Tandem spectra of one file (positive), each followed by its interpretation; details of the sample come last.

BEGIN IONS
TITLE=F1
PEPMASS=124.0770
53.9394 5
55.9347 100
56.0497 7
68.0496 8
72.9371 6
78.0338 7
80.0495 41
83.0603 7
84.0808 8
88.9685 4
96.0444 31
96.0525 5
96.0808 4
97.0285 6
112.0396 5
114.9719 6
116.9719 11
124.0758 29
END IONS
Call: C7H10NO+; most likely C7H9NO as [M+H]+. No structure assigned. Observed at 63 s.

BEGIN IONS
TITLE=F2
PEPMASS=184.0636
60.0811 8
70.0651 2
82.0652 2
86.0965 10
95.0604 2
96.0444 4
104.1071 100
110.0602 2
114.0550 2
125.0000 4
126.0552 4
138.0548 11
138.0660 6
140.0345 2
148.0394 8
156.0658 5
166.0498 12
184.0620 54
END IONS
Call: Neutral losses: SO3 to 104.1071. Ranked ion formulas (unconfirmed): C5H14NO4S+ (score 0.66, explains 46%). If right, neutral C5H13NO4S, [M+H]+. If C5H14NO4S+: main product ions: 104.1071 C5H14NO+, 86.0965 C5H12N+, 60.0811 C3H10N+. Observed at 65 s.

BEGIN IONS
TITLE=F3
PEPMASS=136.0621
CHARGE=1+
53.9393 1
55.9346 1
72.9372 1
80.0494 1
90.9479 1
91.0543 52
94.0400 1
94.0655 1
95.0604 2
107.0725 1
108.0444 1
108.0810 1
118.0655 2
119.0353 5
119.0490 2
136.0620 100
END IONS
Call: The ion is C5H6N5+. Observed at 66 s.

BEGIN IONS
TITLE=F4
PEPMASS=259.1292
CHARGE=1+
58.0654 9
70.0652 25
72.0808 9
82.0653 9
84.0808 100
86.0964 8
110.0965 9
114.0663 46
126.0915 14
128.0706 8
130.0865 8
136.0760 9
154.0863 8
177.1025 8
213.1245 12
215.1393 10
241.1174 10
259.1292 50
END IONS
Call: C11H19N2O5+; most likely C11H18N2O5 as [M+H]+. No structure assigned. Estimated probability 0.85. Observed at 67 s.
Annotated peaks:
  58.0654 C3H8N+
  70.0652 C4H8N+
  72.0808 C4H10N+
  82.0653 C5H8N+
  84.0808 C5H10N+
  86.0964 C5H12N+
  110.0965 C7H12N+
  126.0915 C7H12NO+
  128.0706 C6H10NO2+
  130.0865 C6H12NO2+
  136.0760 C8H10NO+
  154.0863 C8H12NO2+
  177.1025 C10H13N2O+
  213.1245 C10H17N2O3+
  215.1393 C10H19N2O3+
  241.1174 C11H17N2O4+
  259.1292 precursor

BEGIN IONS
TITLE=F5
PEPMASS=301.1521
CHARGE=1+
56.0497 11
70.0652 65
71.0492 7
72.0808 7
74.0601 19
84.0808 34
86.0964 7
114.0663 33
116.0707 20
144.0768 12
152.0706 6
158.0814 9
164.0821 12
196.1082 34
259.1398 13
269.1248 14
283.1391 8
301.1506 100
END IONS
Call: Best ion formula, uncertain: C12H21N4O5+. Estimated probability 0.72. Observed at 69 s.
Annotated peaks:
  56.0497 C3H6N+
  70.0652 C4H8N+
  71.0492 C4H7O+
  72.0808 C4H10N+
  74.0601 C3H8NO+
  84.0808 C5H10N+
  86.0964 C5H12N+
  114.0663 C4H8N3O+
  116.0707 C5H10NO2+
  144.0768 C5H10N3O2+
  152.0706 C8H10NO2+
  158.0814 C7H12NO3+
  164.0821 C8H10N3O+
  196.1082 C9H14N3O2+
  259.1398 C10H19N4O4+
  269.1248 C11H17N4O4+
  283.1391 C12H19N4O4+
  301.1506 precursor

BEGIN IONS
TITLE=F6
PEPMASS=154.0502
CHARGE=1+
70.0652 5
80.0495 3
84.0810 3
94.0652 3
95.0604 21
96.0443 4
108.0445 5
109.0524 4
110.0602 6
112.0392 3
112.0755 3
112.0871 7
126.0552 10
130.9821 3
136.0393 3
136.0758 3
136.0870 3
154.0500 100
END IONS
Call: C7H8NO3+; most likely C7H7NO3 as [M+H]+. No structure assigned. Estimated probability 0.75. Observed at 70 s.
Annotated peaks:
  70.0652 C4H8N+
  80.0495 C5H6N+
  96.0443 C5H6NO+
  108.0445 C6H6NO+
  109.0524 C6H7NO+•
  110.0602 C6H8NO+
  112.0392 C5H6NO2+
  126.0552 C6H8NO2+
  136.0393 C7H6NO2+
  154.0500 precursor

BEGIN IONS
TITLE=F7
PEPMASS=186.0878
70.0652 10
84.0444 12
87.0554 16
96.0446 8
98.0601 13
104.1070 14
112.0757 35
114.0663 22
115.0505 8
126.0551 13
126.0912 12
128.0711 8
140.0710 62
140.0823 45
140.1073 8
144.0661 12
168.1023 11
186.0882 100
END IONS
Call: The ion is C7H12N3O3+. Estimated probability 0.93. Observed at 70 s.
Annotated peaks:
  70.0652 C4H8N+
  84.0444 C4H6NO+
  87.0554 C3H7N2O+
  96.0446 C5H6NO+
  98.0601 C5H8NO+
  112.0757 C6H10NO+
  114.0663 C4H8N3O+
  115.0505 C4H7N2O2+
  126.0551 C6H8NO2+
  128.0711 C6H10NO2+
  140.0823 C6H10N3O+
  144.0661 C6H10NO3+
  186.0882 precursor

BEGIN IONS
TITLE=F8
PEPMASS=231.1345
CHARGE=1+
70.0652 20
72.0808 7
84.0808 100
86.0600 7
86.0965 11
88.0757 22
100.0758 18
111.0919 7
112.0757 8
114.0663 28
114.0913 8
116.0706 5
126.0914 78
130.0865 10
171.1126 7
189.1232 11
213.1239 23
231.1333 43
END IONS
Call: Likely N,N'-Diacetyl-lysine, CC(=O)NCCCCC(NC(C)=O)C(=O)O (C10H18N2O4, [M+H]+). Class: Carboxylic acids and derivatives. Estimated probability 0.74. Observed at 70 s.
Annotated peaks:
  70.0652 C4H8N+
  72.0808 C4H10N+
  84.0808 C5H10N+
  86.0600 C4H8NO+ (*CCNC(C)=O)
  86.0965 C5H12N+
  88.0757 C4H10NO+ (*CCNC(C)=O)
  100.0758 C5H10NO+ (*CCCNC(C)=O)
  111.0919 C6H11N2+
  112.0757 C6H10NO+
  114.0913 C6H12NO+ (*CCCCNC(C)=O)
  126.0914 C7H12NO+
  130.0865 C6H12NO2+
  171.1126 C8H15N2O2+
  189.1232 C8H17N2O3+
  213.1239 C10H17N2O3+
  231.1333 precursor
Ranked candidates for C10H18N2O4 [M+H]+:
  N,N'-Diacetyl-lysine, CC(=O)NCCCCC(NC(C)=O)C(=O)O (0.74)
  other (0.26)

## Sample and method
Species: Mus musculus
Mass spectrometer: Q Exactive
Study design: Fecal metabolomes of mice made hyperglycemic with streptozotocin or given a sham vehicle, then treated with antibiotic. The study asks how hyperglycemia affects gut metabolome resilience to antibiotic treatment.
Strain: C57BL/6J
Material: feces
Method: Q Exactive
Data set: Hyperglycemic Gut Antibiotic Resilience
